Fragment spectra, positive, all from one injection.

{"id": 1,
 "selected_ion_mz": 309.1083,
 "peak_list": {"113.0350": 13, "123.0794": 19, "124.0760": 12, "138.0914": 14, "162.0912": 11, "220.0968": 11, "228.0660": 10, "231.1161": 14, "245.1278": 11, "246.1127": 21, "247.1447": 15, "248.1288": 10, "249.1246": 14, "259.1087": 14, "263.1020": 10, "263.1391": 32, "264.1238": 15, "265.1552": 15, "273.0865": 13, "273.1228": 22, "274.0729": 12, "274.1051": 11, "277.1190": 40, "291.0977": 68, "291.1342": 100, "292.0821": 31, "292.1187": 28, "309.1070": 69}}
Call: Ion formula probably C14H17N2O6+. Retention 3.0 min.

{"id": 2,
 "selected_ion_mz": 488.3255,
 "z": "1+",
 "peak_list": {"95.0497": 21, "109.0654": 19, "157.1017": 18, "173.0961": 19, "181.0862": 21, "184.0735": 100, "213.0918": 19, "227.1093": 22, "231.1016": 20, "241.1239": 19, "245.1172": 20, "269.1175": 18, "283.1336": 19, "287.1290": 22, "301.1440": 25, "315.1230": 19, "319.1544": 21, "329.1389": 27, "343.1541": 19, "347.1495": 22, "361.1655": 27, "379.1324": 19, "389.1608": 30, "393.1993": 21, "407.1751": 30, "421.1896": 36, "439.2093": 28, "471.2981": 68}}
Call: Fragments with one fitting formula: 157.1017 C12H13+, 109.0654 C7H9O+, 95.0497 C6H7O+. Retention 8.6 min.

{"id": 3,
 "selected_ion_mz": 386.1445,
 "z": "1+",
 "peak_list": {"201.0912": [24, "C13H13O2+"], "203.1068": [21, "C13H15O2+"], "215.1073": [21, "C14H15O2+"], "217.0860": [24, "C13H13O3+"], "231.1015": [24, "C14H15O3+"], "245.0809": [23, "C14H13O4+"], "245.1172": [25, "C15H17O3+"], "259.0970": [31, "C15H15O4+"], "259.1325": 22, "269.1176": 22, "273.1126": [24, "C16H17O4+"], "277.1078": [25, "C15H17O5+"], "287.0921": [35, "C16H15O5+"], "287.1284": 47, "291.0871": [26, "C15H15O6+"], "291.1232": [21, "C16H19O5+"], "305.1025": [58, "C16H17O6+"], "305.1391": 47, "315.1233": 33, "323.1129": [53, "C16H19O7+"], "323.1496": 30, "333.0969": 45, "333.1339": 79, "351.1074": 100, "351.1450": 94, "368.1311": 23, "369.1185": [61, "C17H21O9+"], "369.1560": 43}}
Call: Ion C17H24NO9+, likely [M+NH4]+ of C17H20O9; structure open. Confidence 0.93. Retention 3.7 min.

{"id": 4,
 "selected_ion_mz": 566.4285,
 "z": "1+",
 "peak_list": {"79.0549": 1, "96.0814": [14, "C6H10N+"], "97.0652": 1, "113.1078": [7, "C6H13N2+"], "114.0918": [50, "C6H12NO+"], "115.0759": 1, "132.1024": 1, "208.1812": [3, "C12H22N3+"], "209.1651": [43, "C12H21N2O+"], "210.1493": 2, "226.1918": [12, "C12H24N3O+"], "227.1757": [5, "C12H23N2O2+"], "228.1597": [17, "C12H22NO3+"], "321.2651": 4, "322.2493": [26, "C18H32N3O2+"], "339.2759": [8, "C18H35N4O2+"], "340.2603": [3, "C18H34N3O3+"], "341.2440": [5, "C18H33N2O4+"], "434.3498": 1, "435.3336": [19, "C24H43N4O3+"], "452.3592": 2, "453.3444": [6, "C24H45N4O4+"], "548.4179": [41, "C30H54N5O4+"], "566.4284": [100, "C30H56N5O5+ precursor"]}}
Call: Tentatively O=C1CCCCCNC(=O)CCCCCNC(=O)CCCCCNC(=O)CCCCCNC(=O)CCCCCN1 (C30H55N5O5, [M+H]+). Confidence 0.58. Retention 4.9 min.
Candidates for C30H55N5O5 [M+H]+, with the chance of each: 0.58 O=C1CCCCCNC(=O)CCCCCNC(=O)CCCCCNC(=O)CCCCCNC(=O)CCCCCN1 | 0.42 none of these

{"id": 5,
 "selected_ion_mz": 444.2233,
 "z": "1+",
 "peak_list": {"177.0918": [35, "C11H13O2+"], "203.1072": [32, "C13H15O2+"], "215.1074": [38, "C14H15O2+"], "229.1229": [42, "C15H17O2+"], "233.1171": 36, "243.1022": [46, "C15H15O3+"], "257.1183": 56, "261.1117": 42, "271.1336": 34, "275.1284": 49, "285.1129": 55, "289.1442": 44, "303.1236": 61, "317.1391": [76, "C18H21O5+"], "317.1755": [39, "C19H25O4+"], "321.1348": 38, "331.1184": [32, "C18H19O6+"], "331.1548": [36, "C19H23O5+"], "335.1495": [69, "C18H23O6+"], "345.1336": [52, "C19H21O6+"], "345.1709": [32, "C20H25O5+"], "349.1652": [53, "C19H25O6+"], "353.1599": [32, "C18H25O7+"], "363.1441": [72, "C19H23O7+"], "367.1761": [44, "C19H27O7+"], "377.1559": 61, "395.1686": 100, "409.1851": 39}}
Call: The ion is C21H34NO9+. Confidence 1.00. Retention 9.0 min.

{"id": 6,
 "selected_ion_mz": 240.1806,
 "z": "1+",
 "peak_list": {"84.0814": 5, "89.0602": 3, "103.0759": [100, "C5H11O2+ (piece *CCOCCOC)"], "133.0860": 3, "134.0604": 2, "138.0917": 2, "147.1017": [18, "C7H15O3+ (piece *CCOCCOCCOC)"], "152.0706": 3, "162.0551": 4, "166.0855": 2, "180.0656": 11, "180.1013": 5, "190.0497": 3, "194.0810": 2, "194.1174": 3, "208.0607": 71, "208.0967": 4, "222.0762": 4, "222.1117": 7, "223.1544": [16, "C10H23O5+"]}}
Call: Likely Tetraglyme, COCCOCCOCCOCCOC (C10H22O5, [M+NH4]+). Class: Organooxygen compounds. Confidence 0.86. Retention 3.8 min.
Candidates for C10H22O5 [M+NH4]+, with the chance of each: 0.86 Tetraglyme, COCCOCCOCCOCCOC | 0.14 none of these

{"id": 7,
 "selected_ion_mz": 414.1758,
 "peak_list": {"231.1016": [41, "C14H15O3+"], "241.1228": [38, "C16H17O2+"], "245.1176": [38, "C15H17O3+"], "259.0970": 41, "259.1334": [45, "C16H19O3+"], "273.1125": [38, "C16H17O4+"], "273.1489": [43, "C17H21O3+"], "277.1077": [35, "C15H17O5+"], "287.0919": [37, "C16H15O5+"], "287.1283": [52, "C17H19O4+"], "291.1233": [42, "C16H19O5+"], "301.1438": [75, "C18H21O4+"], "305.1023": [41, "C16H17O6+"], "305.1386": [41, "C17H21O5+"], "319.1179": [55, "C17H19O6+"], "319.1547": [79, "C18H23O5+"], "329.1389": 37, "333.1700": 56, "337.1284": [48, "C17H21O7+"], "347.1121": 38, "347.1495": 74, "351.1810": 37, "361.1646": 52, "365.1223": 52, "365.1604": 65, "379.1374": 50, "379.1759": 100, "397.1866": 43}}
Call: Ion C19H28NO9+, likely [M+NH4]+ of C19H24O9; structure open. Confidence 0.98. Retention 6.8 min.

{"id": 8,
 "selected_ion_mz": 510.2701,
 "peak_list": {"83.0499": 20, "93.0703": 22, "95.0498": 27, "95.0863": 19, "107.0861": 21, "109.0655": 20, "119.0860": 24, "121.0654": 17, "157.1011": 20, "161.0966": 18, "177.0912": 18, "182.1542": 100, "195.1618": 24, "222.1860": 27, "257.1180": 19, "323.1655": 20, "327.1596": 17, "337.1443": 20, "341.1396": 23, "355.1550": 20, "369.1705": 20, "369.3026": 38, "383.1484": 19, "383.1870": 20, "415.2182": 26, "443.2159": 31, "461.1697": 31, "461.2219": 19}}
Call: Fragments with one fitting formula: 121.0654 C8H9O+, 119.0860 C9H11+, 109.0655 C7H9O+, 107.0861 C8H11+, 95.0863 C7H11+, 95.0498 C6H7O+, 93.0703 C7H9+, 83.0499 C5H7O+. Retention 9.0 min.

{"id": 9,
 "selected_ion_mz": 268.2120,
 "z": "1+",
 "peak_list": {"83.0863": [5, "C6H11+"], "84.0814": 15, "89.0603": [100, "C4H9O2+ (piece *CCOCCO)"], "101.0966": [9, "C6H13O+ (piece *CCOCCCC)"], "107.0706": 4, "133.0862": [35, "C6H13O3+ (piece *CCOCCOCCO)"], "134.0603": 2, "145.1224": [19, "C8H17O2+ (piece *CCOCCOCCCC)"], "148.0753": 3, "151.0966": 3, "167.0705": 2, "176.0704": 8, "177.1124": 8, "191.1064": 3, "194.0821": 2, "195.1230": [19, "C8H19O5+ (piece *OCCOCCOCCOCCO)"], "204.0654": 3, "205.1226": 4, "208.0966": 16, "208.1326": 3, "222.1115": 3, "233.1177": 7, "236.0916": 12, "236.1276": 5, "250.1084": 3, "250.1422": 4, "251.1284": 22, "251.1854": [63, "C12H27O5+"]}}
Call: Likely Tetraethyleneglycol monobutyl ether, CCCCOCCOCCOCCOCCO (C12H26O5, [M+NH4]+). Class: Organooxygen compounds. Confidence 0.88. Retention 5.7 min.
Candidates for C12H26O5 [M+NH4]+, with the chance of each: 0.88 Tetraethyleneglycol monobutyl ether, CCCCOCCOCCOCCOCCO | 0.12 none of these

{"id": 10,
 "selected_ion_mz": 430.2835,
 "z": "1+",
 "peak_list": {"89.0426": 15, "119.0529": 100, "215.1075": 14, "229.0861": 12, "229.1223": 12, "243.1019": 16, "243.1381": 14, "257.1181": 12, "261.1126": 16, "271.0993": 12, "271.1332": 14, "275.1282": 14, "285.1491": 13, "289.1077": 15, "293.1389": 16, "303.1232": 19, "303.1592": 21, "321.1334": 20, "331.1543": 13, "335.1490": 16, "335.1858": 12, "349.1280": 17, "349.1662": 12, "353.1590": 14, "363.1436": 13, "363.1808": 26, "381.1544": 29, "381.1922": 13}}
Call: Unknown. Retention 8.6 min.

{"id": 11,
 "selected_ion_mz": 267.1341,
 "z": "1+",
 "peak_list": {"83.0500": [2, "C5H7O+"], "95.0497": [3, "C6H7O+"], "109.0653": [3, "C7H9O+"], "110.0607": [4, "C6H8NO+"], "124.0762": [4, "C7H10NO+"], "135.0809": [2, "C9H11O+"], "147.0812": [2, "C10H11O+"], "150.0911": [2, "C9H12NO+"], "161.0961": [2, "C11H13O+"], "178.0865": [2, "C10H12NO2+"], "190.0865": [2, "C11H12NO2+"], "191.0817": [2, "C10H11N2O2+"], "204.1033": [3, "C12H14NO2+"], "205.0995": 2, "206.1188": [3, "C12H16NO2+"], "207.1145": [2, "C11H15N2O2+"], "208.0964": 2, "221.1294": [4, "C12H17N2O2+"], "222.1129": [4, "C12H16NO3+"], "222.1481": 3, "231.1137": [3, "C13H15N2O2+"], "235.1084": [6, "C12H15N2O3+"], "235.1458": 3, "249.0895": 9, "249.1246": [21, "C13H17N2O3+"], "249.1574": 2, "250.1056": 7, "267.1353": [100, "C13H19N2O4+ precursor"]}}
Call: Ion C13H19N2O4+, likely [M+H]+ of C13H18N2O4; structure open. Confidence 0.72. Retention 1.6 min.

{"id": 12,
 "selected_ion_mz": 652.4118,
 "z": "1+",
 "peak_list": {"83.0500": 2, "87.0447": [15, "C4H7O2+"], "89.0604": [100, "C4H9O2+ (piece *CCOCCO)"], "95.0497": 3, "95.0862": 2, "109.0652": 2, "111.0440": 2, "117.0917": 3, "121.0045": 2, "123.0448": 3, "131.0708": [5, "C6H11O3+"], "133.0861": [67, "C6H13O3+ (piece *CCOCCOCCO)"], "137.0596": 3, "149.0971": 2, "163.0755": 3, "165.0912": 2, "175.0756": 3, "177.1120": [16, "C8H17O4+ (piece *CCOCCOCCOCCO)"], "221.1387": 3, "284.1252": 2, "312.2877": 2, "411.4566": 2, "419.2263": 2, "584.5284": 2, "620.2625": 2, "635.3788": 4, "647.0124": 2}}
Call: Likely HO-PEG14-OH, OCCOCCOCCOCCOCCOCCOCCOCCOCCOCCOCCOCCOCCOCCO (C28H58O15, [M+NH4]+). Class: Organooxygen compounds. Confidence 0.84. Retention 4.8 min.
Candidates for C28H58O15 [M+NH4]+, with the chance of each: 0.84 HO-PEG14-OH, OCCOCCOCCOCCOCCOCCOCCOCCOCCOCCOCCOCCOCCOCCO | 0.16 none of these

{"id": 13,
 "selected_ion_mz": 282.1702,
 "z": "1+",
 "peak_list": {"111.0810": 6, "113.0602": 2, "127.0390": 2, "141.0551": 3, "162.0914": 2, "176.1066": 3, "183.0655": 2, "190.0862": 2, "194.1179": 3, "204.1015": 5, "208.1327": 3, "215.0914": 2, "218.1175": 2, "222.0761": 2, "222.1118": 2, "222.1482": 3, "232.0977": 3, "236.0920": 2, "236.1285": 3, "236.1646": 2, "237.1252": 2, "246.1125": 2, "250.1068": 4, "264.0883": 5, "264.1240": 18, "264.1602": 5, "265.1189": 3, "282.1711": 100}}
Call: Ion formula probably C15H24NO4+. Retention 3.1 min.

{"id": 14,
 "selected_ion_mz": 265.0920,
 "peak_list": {"81.0342": [17, "C5H5O+"], "83.0498": [20, "C5H7O+"], "84.0452": 15, "85.0291": [37, "C4H5O2+"], "95.0134": [13, "C5H3O2+"], "95.0498": [15, "C6H7O+"], "97.0290": [36, "C5H5O2+"], "99.0446": [11, "C5H7O2+"], "103.0395": [19, "C4H7O3+"], "104.0711": 13, "111.0446": [33, "C6H7O2+"], "115.0393": [38, "C5H7O3+"], "125.0238": [11, "C6H5O3+"], "126.0553": 38, "127.0393": [92, "C6H7O3+"], "128.0710": 45, "139.0394": [34, "C7H7O3+"], "151.0395": [27, "C8H7O3+"], "157.0496": [13, "C7H9O4+"], "169.0497": [18, "C8H9O4+"], "170.0813": 100, "188.0919": 82, "199.0604": [16, "C9H11O5+"], "221.1282": 11, "229.0710": [46, "C10H13O6+"], "233.1224": 19, "247.1083": 47, "247.1450": 24}}
Call: The ion is C10H17O8+. Confidence 1.00. Retention 1.1 min.

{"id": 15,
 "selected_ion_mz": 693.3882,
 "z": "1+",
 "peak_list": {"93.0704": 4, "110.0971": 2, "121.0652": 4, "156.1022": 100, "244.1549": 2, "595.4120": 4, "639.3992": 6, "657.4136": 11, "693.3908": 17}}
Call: Precursor loses HCl to 657.4136. Fragments with one fitting formula: 156.1022 C8H14NO2+. Retention 9.2 min.

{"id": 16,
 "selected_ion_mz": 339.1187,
 "peak_list": {"87.0447": [20, "C4H7O2+"], "98.0606": [17, "C5H8NO+"], "110.0608": [17, "C6H8NO+"], "124.0761": [20, "C7H10NO+"], "136.0763": [16, "C8H10NO+"], "159.0808": [17, "C11H11O+"], "206.0818": [17, "C11H12NO3+"], "232.0959": 15, "247.1094": [17, "C13H15N2O3+"], "249.1239": [23, "C13H17N2O3+"], "261.1239": [21, "C14H17N2O3+"], "275.1015": [33, "C11H17NO7+•"], "276.0889": 21, "279.0977": [16, "C13H15N2O5+"], "279.1338": 15, "293.1119": 41, "294.1350": 20, "303.0969": 32, "303.1334": 20, "304.0847": 15, "304.1161": 17, "307.1286": 23, "307.1603": 29, "321.1086": [93, "C15H17N2O6+"], "321.1455": 75, "322.0958": 17, "322.1356": 38, "339.1179": [100, "C15H19N2O7+ precursor"]}}
Call: Ion formula probably C15H19N2O7+. Confidence 0.65. Retention 1.9 min.

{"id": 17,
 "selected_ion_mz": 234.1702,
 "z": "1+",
 "peak_list": {"79.0549": 3, "81.0706": 2, "83.0862": [6, "C6H11+"], "93.0703": 3, "97.1018": [31, "C7H13+"], "107.0860": [16, "C8H11+"], "125.0964": [54, "C8H13O+"], "133.1016": [5, "C10H13+"], "135.0806": [14, "C9H11O+"], "153.0912": [17, "C9H13O2+"], "157.1225": [7, "C9H17O2+"], "171.1013": 3, "175.1119": 2, "185.1172": [9, "C10H17O3+"], "203.1280": [100, "C10H19O4+"], "217.1434": [7, "C11H21O4+"]}}
Call: Tentatively Dimethyl azelate, COC(=O)CCCCCCCC(=O)OC (C11H20O4, [M+NH4]+). Class: Fatty Acyls. Confidence 0.52. Retention 9.2 min.
Candidates for C11H20O4 [M+NH4]+, with the chance of each: 0.52 Dimethyl azelate, COC(=O)CCCCCCCC(=O)OC | 0.06 10-Methoxy-10-oxodecanoic acid, COC(=O)CCCCCCCCC(=O)O | 0.42 none of these

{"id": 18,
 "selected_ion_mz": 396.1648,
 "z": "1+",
 "peak_list": {"157.1016": [15, "C12H13+"], "171.1170": [15, "C13H15+"], "215.1069": [26, "C14H15O2+"], "229.1229": [25, "C15H17O2+"], "239.1077": [17, "C16H15O2+"], "243.1017": [22, "C15H15O3+"], "243.1380": [23, "C16H19O2+"], "257.1176": [32, "C16H17O3+"], "271.1333": [26, "C17H19O3+"], "275.1282": [27, "C16H19O4+"], "285.1125": [32, "C17H17O4+"], "285.1487": [20, "C18H21O3+"], "289.1079": [15, "C16H17O5+"], "289.1439": [27, "C17H21O4+"], "299.1284": [22, "C18H19O4+"], "299.1649": 21, "303.1233": [47, "C17H19O5+"], "317.1388": [50, "C18H21O5+"], "317.1752": 27, "321.1335": [28, "C17H21O6+"], "331.1178": [34, "C18H19O6+"], "335.1489": 57, "345.1334": 39, "345.1705": 34, "349.1288": [44, "C18H21O7+"], "363.1438": 100, "363.1818": 42, "381.1548": 70}}
Call: Ion formula probably C19H26NO8+. Confidence 0.75. Retention 5.8 min.

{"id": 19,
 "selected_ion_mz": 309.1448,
 "peak_list": {"85.0290": [3, "C4H5O2+"], "97.0289": [2, "C5H5O2+"], "99.0448": [2, "C5H7O2+"], "123.0795": 5, "124.1122": [3, "C8H14N+"], "126.0552": [5, "C6H8NO2+"], "127.0391": [3, "C6H7O3+"], "231.1134": [4, "C13H15N2O2+"], "246.0758": 3, "247.1448": [3, "C14H19N2O2+"], "249.1245": [6, "C13H17N2O3+"], "259.1080": [4, "C14H15N2O3+"], "263.1024": 3, "263.1387": 3, "265.1191": [2, "C13H17N2O4+"], "265.1550": [5, "C14H21N2O3+"], "273.0874": 3, "273.1228": 4, "274.0715": 3, "277.0819": 3, "277.1184": [7, "C14H17N2O4+"], "277.1501": 4, "291.0979": 16, "291.1343": [19, "C15H19N2O4+"], "291.1704": 4, "292.0821": 6, "292.1201": [4, "C15H18NO5+"], "309.1460": [100, "C15H21N2O5+ precursor"]}}
Call: Ion formula probably C15H21N2O5+. Confidence 0.89. Retention 0.7 min.

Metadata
Source given for the study: environmental samples
Instrument: Q Exactive
Sample: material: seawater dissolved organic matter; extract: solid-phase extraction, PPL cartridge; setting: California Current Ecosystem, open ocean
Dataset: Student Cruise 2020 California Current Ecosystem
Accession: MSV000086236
